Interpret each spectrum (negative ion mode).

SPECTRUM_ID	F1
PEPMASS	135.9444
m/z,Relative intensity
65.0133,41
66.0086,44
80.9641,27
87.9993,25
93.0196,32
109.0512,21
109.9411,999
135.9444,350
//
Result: Likely inorganic or metal-containing ion. (p = 0.80). Retention 864 s. Energy setting: 30.

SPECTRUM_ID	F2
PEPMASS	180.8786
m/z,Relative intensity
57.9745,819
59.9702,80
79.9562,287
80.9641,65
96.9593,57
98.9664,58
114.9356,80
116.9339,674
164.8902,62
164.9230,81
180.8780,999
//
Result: Likely inorganic or metal-containing ion. (p = 0.80). Retention 867 s. Energy setting: 30.

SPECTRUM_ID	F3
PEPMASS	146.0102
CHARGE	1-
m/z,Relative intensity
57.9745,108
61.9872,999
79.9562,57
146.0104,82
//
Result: Likely inorganic or metal-containing ion. A better scan would help confirm this. (p = 0.78). Retention 867 s. Energy setting: 30.

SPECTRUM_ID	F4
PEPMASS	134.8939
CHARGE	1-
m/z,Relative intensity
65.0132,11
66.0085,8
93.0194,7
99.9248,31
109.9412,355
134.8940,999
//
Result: Likely inorganic or metal-containing ion. (p = 0.80). Retention 868 s. Energy setting: 30.

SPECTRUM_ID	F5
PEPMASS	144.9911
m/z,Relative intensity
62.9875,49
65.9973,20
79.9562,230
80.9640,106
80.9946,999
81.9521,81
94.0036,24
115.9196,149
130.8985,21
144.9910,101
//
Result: Likely inorganic or metal-containing ion. (p = 0.80). Retention 863 s. Energy setting: 30.

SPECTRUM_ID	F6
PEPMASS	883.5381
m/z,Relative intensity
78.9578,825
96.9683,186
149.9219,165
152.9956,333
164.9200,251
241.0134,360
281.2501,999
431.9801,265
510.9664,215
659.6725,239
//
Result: Best ion formula, uncertain: C47H80O13P-. A better scan would help confirm this. Retention 864 s. Energy setting: 30.

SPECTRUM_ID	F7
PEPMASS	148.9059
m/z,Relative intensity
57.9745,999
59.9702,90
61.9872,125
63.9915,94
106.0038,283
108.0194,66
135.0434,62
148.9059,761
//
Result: Likely inorganic or metal-containing ion. (p = 0.80). Retention 862 s. Energy setting: 30.

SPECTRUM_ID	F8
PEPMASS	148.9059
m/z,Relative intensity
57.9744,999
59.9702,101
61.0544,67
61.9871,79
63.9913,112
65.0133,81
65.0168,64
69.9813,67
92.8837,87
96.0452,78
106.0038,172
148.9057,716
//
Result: Likely inorganic or metal-containing ion. (p = 0.80). Retention 870 s. Energy setting: 30.

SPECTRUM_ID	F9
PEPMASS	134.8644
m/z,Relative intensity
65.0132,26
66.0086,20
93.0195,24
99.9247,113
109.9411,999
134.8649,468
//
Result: Likely inorganic or metal-containing ion. (p = 0.80) The spectrum may be mixed. Retention 866 s. Energy setting: 30.

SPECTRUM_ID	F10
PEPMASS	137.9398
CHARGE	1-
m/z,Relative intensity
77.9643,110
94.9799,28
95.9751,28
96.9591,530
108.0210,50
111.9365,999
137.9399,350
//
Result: Likely inorganic or metal-containing ion. (p = 0.80). Retention 863 s. Energy setting: 30.

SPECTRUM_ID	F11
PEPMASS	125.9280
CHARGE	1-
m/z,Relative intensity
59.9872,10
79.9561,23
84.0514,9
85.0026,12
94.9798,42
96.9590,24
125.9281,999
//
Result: Likely inorganic or metal-containing ion. A better scan would help confirm this. (p = 0.78). Retention 865 s. Energy setting: 30.

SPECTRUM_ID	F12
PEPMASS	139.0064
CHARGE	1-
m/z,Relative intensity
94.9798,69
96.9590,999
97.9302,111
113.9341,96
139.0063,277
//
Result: Mass differences fit C3H6 to 96.9590. C3H7O4S-; most likely C3H8O4S as [M-H]-. No structure assigned. Retention 868 s. Energy setting: 30.

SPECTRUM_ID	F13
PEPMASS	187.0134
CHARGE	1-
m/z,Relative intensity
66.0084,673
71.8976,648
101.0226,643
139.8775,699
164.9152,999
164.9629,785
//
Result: Likely inorganic or metal-containing ion. (p = 0.65). Retention 868 s. Energy setting: 30.

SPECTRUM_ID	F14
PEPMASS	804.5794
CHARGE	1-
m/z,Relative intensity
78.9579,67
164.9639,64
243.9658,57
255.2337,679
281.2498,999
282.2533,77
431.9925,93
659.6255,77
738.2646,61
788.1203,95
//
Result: Assigned ions: 281.2498 C18H33O2-, 255.2337 C16H31O2-. Probably PC 34:1, C42H82NO8P, as [M+HCOO]-. (p = 0.88). Retention 867 s. Energy setting: 30.

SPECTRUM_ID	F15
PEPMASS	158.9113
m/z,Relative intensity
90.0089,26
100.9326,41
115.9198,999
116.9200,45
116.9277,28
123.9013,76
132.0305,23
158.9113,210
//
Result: Likely inorganic or metal-containing ion. (p = 0.80) The spectrum may be mixed. Retention 863 s. Energy setting: 30.

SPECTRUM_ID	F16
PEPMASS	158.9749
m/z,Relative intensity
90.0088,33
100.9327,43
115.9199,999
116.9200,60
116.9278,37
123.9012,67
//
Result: Likely inorganic or metal-containing ion. (p = 0.80) The spectrum may be mixed. Retention 866 s. Energy setting: 30.

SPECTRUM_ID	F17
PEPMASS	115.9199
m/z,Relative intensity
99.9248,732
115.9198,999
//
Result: Likely inorganic or metal-containing ion. (p = 0.80). Retention 864 s. Energy setting: 30.

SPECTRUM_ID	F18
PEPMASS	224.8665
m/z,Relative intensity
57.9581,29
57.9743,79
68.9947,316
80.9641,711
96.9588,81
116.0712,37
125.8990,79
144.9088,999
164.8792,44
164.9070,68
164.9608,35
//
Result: Likely inorganic or metal-containing ion. (p = 0.80). Retention 869 s. Energy setting: 30.

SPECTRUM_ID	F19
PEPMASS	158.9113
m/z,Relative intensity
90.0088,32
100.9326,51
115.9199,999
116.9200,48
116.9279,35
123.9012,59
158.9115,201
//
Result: Likely inorganic or metal-containing ion. (p = 0.80) The spectrum may be mixed. Retention 870 s. Energy setting: 30.

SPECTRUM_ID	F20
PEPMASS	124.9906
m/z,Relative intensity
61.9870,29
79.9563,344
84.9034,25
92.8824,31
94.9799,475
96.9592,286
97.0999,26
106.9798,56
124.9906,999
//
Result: Likely inorganic or metal-containing ion. (p = 0.80). Retention 863 s. Energy setting: 30.

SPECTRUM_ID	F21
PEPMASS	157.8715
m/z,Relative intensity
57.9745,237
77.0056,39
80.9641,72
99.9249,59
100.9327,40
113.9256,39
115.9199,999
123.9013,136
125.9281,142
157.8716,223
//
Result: Likely inorganic or metal-containing ion. (p = 0.80) The spectrum may be mixed. Retention 870 s. Energy setting: 30.

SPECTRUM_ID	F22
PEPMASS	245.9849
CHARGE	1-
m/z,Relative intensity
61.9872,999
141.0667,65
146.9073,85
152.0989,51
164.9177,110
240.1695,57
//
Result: Likely inorganic or metal-containing ion. A better scan would help confirm this. (p = 0.78). Retention 863 s. Energy setting: 30.

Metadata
Species: Homo sapiens
Instrument: Thermo Q Exactive Orbitrap
Preparation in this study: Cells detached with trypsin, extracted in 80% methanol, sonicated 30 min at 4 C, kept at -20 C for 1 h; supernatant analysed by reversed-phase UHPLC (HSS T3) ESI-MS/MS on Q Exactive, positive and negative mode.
Run details: method: negative mode, reversed phase; material: cultured cells; time: 24 h; strain: 5637 bladder cancer cell line; chromatography: Reversed phase; Acquity UPLC HSS T3 (150 x 2.1mm,1.8um)
Study: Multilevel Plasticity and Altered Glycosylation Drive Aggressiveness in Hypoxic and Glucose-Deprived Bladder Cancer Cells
